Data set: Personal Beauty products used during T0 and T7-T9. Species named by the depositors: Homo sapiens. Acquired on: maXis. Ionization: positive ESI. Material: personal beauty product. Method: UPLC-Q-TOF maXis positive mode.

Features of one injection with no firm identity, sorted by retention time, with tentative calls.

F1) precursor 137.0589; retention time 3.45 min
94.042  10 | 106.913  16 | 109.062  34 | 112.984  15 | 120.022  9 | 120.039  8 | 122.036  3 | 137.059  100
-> The ion is C8H9O2+. A better scan would help confirm this.

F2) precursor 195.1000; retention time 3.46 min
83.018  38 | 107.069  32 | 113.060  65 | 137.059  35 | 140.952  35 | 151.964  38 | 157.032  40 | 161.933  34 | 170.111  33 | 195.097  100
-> Best ion formula, uncertain: C9H16NaO3+. Another ion of the same compound would help confirm this.

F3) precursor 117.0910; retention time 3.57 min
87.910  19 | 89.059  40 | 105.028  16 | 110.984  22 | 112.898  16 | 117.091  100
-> C6H13O2+; most likely C6H12O2 as [M+H]+. No structure assigned.

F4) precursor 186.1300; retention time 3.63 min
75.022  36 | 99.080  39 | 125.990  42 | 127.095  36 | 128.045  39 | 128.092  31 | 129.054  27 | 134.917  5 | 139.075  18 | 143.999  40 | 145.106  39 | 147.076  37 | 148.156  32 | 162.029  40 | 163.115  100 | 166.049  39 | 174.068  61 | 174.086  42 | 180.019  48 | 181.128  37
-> Not annotated.

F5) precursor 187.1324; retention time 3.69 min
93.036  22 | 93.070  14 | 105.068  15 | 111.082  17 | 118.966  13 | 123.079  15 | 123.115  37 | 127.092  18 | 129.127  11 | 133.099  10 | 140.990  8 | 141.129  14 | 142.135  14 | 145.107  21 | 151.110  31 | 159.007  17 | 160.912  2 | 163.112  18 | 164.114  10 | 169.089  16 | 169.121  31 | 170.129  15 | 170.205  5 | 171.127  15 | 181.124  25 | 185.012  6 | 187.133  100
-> The ion is C10H19O3+.

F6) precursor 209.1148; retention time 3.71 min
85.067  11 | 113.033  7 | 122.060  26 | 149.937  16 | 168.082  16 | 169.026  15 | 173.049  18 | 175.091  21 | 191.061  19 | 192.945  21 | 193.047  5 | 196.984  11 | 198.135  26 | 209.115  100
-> Best ion formula, uncertain: C10H18NaO3+. Another ion of the same compound would help confirm this. Some main peaks are unassigned, so the spectrum may be mixed.

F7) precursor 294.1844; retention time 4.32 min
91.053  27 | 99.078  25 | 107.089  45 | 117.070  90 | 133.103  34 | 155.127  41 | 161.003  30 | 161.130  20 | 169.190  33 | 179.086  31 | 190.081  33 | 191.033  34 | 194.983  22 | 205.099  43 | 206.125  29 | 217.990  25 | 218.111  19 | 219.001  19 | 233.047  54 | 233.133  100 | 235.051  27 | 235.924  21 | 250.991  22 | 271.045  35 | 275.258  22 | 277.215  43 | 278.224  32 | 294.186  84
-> Best ion formula, uncertain: C20H24NO+. Some main peaks are unassigned, so the spectrum may be mixed.

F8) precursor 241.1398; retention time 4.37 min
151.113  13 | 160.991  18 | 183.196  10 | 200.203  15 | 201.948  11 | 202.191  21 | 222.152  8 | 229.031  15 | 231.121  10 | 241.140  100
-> Best ion formula, uncertain: C11H22NaO4+. Another ion of the same compound would help confirm this.

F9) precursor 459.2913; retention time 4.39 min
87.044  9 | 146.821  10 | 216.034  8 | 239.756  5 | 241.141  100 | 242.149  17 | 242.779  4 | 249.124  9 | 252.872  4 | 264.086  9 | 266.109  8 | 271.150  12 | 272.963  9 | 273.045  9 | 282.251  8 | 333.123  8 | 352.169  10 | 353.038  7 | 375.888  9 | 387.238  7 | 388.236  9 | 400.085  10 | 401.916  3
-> Best ion formula, uncertain: C22H44NaO8+. Another ion of the same compound would help confirm this. (p = 0.73).
Assigned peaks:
271.150 C12H24NaO5+ (loss of C10H20O3)
87.044 C4H7O2+

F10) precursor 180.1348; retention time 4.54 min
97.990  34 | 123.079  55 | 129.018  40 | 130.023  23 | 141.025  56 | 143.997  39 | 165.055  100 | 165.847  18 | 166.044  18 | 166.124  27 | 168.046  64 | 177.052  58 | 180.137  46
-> Best ion formula, uncertain: C9H19NNaO+. Another ion of the same compound would help confirm this. Some main peaks are unassigned, so the spectrum may be mixed.

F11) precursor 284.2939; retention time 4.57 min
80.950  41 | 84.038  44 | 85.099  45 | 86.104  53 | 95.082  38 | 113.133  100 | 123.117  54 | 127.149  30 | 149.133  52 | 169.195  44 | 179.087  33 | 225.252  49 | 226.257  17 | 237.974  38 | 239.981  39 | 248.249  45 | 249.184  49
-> Best ion formula, uncertain: C18H38NO+. Some main peaks are unassigned, so the spectrum may be mixed.

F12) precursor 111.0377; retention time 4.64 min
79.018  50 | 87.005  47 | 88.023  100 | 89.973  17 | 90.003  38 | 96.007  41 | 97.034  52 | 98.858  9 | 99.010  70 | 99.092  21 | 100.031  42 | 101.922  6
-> Not annotated.

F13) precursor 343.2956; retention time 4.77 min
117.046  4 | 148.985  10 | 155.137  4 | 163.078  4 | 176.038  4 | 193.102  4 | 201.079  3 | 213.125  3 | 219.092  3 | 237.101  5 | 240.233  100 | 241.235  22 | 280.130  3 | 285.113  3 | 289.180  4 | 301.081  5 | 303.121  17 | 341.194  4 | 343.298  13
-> Best ion formula, uncertain: C19H39N2O3+. Likely class: Carboxylic acids and derivatives. (p = 0.90).
Assigned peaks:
343.298 C19H39N2O3+ (precursor)
240.233 C15H30NO+ (loss of C4H9NO2)

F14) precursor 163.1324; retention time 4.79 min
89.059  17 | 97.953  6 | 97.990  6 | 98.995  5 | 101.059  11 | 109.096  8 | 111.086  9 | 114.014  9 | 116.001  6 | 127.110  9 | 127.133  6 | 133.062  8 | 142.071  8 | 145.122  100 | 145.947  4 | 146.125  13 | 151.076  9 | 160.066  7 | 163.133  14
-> Best ion formula, uncertain: C8H19O3+. (p = 0.68).
Assigned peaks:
163.133 C8H19O3+ (precursor)
145.122 C8H17O2+ (loss of H2O)
127.110 C8H15O+ (loss of 2 H2O)
101.059 C5H9O2+ (loss of C3H10O)
89.059 C4H9O2+ (loss of C4H10O)

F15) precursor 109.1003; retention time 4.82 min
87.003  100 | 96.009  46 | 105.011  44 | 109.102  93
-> Best ion formula, uncertain: C8H13+. Another ion of the same compound would help confirm this. Some main peaks are unassigned, so the spectrum may be mixed.
